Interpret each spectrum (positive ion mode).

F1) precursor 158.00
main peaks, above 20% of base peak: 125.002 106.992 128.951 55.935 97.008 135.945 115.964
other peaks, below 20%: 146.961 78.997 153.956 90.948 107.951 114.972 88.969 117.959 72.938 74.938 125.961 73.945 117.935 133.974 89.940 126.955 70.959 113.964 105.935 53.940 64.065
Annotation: Reads as inorganic or metal-containing ion. (p = 0.80). Elutes at 2.9 min.

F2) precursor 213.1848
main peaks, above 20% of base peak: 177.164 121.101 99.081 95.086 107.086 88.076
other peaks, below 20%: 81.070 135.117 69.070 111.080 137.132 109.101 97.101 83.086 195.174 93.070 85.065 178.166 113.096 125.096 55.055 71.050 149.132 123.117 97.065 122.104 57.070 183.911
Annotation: Fragments with one fitting formula: 137.132 C10H17+, 113.096 C7H13O+, 111.080 C7H11O+, 109.101 C8H13+, 99.081 C6H11O+, 97.101 C7H13+, 95.086 C7H11+, 85.065 C5H9O+, 83.086 C6H11+, 81.070 C6H9+, 71.050 C4H7O+, 69.070 C5H9+, 55.055 C4H7+. Elutes at 2.9 min.

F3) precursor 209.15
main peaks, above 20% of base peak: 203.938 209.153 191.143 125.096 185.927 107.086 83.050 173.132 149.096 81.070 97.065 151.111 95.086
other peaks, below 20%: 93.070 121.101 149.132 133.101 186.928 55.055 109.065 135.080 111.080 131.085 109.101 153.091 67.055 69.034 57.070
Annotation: Fragments with one fitting formula: 57.070 C4H9+, 55.055 C4H7+. Elutes at 3.1 min.

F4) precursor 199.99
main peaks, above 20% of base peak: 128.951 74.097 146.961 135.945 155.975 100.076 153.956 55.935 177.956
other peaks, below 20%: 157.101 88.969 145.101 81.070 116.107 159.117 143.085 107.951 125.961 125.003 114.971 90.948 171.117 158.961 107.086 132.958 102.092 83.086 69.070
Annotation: Reads as iron adduct ion (FeC4H13O3Cl+). (p = 0.94). Elutes at 3.1 min.

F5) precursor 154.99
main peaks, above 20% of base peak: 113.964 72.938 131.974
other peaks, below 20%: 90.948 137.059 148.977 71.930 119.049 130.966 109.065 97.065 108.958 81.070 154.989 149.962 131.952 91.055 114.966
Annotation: Reads as inorganic or metal-containing ion. (p = 0.80). Elutes at 3.0 min.

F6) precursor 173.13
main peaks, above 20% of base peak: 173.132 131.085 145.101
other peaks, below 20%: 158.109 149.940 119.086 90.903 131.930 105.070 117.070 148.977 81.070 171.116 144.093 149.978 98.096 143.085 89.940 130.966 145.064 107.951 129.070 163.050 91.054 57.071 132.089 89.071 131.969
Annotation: Not annotated. Elutes at 3.0 min.

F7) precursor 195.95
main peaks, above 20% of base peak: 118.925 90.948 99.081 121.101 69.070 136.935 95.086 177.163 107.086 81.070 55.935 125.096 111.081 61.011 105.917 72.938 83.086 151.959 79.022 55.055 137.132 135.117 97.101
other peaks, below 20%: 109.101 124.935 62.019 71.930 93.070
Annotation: Reads as iron adduct ion (FeC4H4N4S+). This scan alone may not settle the call. (p = 0.95). Elutes at 2.8 min.

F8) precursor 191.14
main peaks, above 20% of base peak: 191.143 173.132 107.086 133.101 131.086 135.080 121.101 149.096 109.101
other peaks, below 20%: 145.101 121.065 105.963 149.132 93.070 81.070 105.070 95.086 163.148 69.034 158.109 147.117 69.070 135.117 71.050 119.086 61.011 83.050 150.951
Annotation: Fragments with one fitting formula: 149.132 C11H17+, 131.086 C10H11+, 109.101 C8H13+, 95.086 C7H11+, 83.050 C5H7O+, 81.070 C6H9+, 71.050 C4H7O+, 69.070 C5H9+, 69.034 C4H5O+. Elutes at 3.0 min.

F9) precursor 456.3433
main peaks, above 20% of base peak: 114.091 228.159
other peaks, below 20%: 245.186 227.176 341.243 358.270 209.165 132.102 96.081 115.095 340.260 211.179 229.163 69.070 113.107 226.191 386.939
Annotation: Fragments with one fitting formula: 114.091 C6H12NO+. Elutes at 3.1 min.

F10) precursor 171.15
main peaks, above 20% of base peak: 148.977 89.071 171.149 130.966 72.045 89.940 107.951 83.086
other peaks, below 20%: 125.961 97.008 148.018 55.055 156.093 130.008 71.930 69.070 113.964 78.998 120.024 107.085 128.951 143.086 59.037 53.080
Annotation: Fragments with one fitting formula: 89.071 C3H9N2O+, 83.086 C6H11+, 72.045 C3H6NO+. Elutes at 2.8 min.

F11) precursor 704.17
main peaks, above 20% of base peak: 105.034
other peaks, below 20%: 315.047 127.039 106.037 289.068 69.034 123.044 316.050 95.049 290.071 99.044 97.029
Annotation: Fragments with one fitting formula: 127.039 C6H7O3+, 123.044 C7H7O2+, 69.034 C4H5O+. Elutes at 3.1 min.

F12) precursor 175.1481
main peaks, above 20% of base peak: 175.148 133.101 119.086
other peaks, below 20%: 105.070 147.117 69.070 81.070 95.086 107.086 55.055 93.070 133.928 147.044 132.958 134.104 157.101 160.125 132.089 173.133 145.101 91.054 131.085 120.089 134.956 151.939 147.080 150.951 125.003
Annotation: Fragments with one fitting formula: 119.086 C9H11+, 107.086 C8H11+, 105.070 C8H9+, 95.086 C7H11+, 93.070 C7H9+, 81.070 C6H9+, 69.070 C5H9+, 55.055 C4H7+. Elutes at 3.0 min.

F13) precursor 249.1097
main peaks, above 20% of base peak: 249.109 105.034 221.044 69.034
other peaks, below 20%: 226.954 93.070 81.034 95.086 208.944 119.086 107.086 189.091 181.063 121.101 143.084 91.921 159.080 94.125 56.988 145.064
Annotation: Fragments with one fitting formula: 119.086 C9H11+, 107.086 C8H11+, 95.086 C7H11+, 93.070 C7H9+, 81.034 C5H5O+, 69.034 C4H5O+. Elutes at 3.0 min.

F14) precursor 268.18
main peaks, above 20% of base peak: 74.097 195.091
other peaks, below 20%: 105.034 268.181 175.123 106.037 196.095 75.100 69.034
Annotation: Fragments with one fitting formula: 74.097 C4H12N+. Elutes at 2.9 min.

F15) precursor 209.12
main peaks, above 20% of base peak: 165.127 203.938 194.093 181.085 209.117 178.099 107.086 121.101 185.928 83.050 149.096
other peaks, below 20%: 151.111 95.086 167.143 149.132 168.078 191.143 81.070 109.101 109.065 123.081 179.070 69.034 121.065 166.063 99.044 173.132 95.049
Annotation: Unknown. Elutes at 2.9 min.

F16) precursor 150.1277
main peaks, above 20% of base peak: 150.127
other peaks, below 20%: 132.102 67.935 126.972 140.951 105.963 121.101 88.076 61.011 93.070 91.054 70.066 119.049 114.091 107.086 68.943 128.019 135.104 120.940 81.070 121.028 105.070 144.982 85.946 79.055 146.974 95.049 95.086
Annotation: Fragments with one fitting formula: 107.086 C8H11+, 105.070 C8H9+, 95.086 C7H11+, 93.070 C7H9+, 91.054 C7H7+, 81.070 C6H9+, 79.055 C6H7+, 70.066 C4H8N+. Commonly read as 91.054 (benzyl or tropylium), 70.066 (proline immonium), though other structures fit. Elutes at 2.9 min.

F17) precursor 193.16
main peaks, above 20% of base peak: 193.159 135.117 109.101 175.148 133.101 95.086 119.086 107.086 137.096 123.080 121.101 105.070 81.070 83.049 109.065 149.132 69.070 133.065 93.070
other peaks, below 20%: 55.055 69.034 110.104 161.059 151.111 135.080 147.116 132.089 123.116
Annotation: Fragments with one fitting formula: 149.132 C11H17+, 137.096 C9H13O+, 135.080 C9H11O+, 123.080 C8H11O+, 119.086 C9H11+, 109.101 C8H13+, 109.065 C7H9O+, 107.086 C8H11+, 105.070 C8H9+, 95.086 C7H11+, 93.070 C7H9+, 83.049 C5H7O+, 81.070 C6H9+, 69.070 C5H9+, 69.034 C4H5O+, 55.055 C4H7+. Elutes at 3.0 min.

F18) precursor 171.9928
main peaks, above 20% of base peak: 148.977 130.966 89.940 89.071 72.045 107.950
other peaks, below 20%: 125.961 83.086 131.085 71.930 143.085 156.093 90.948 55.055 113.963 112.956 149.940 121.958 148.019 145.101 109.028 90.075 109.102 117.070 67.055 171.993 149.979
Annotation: Reads as inorganic or metal-containing ion. (p = 0.80). Elutes at 3.0 min.

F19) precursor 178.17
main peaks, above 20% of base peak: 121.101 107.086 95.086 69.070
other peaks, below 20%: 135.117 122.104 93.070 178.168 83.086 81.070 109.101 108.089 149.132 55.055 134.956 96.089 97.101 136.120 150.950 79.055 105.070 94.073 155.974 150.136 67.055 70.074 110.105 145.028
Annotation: Fragments with one fitting formula: 149.132 C11H17+, 109.101 C8H13+, 107.086 C8H11+. Elutes at 2.9 min.

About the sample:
Source: Euphorbiaceae
Mass spectrometer: Q-Exactive Plus
Preparation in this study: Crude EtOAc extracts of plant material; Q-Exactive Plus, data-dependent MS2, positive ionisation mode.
Extract: ethyl acetate
Material: plant crude extract
Setting: New Caledonia
Method: Q-Exactive Plus, ddMS2, positive mode
Data set: New Caledonian Euphorbiaceae part1
Keywords: euphorbiaceae, new-caledonia
Repository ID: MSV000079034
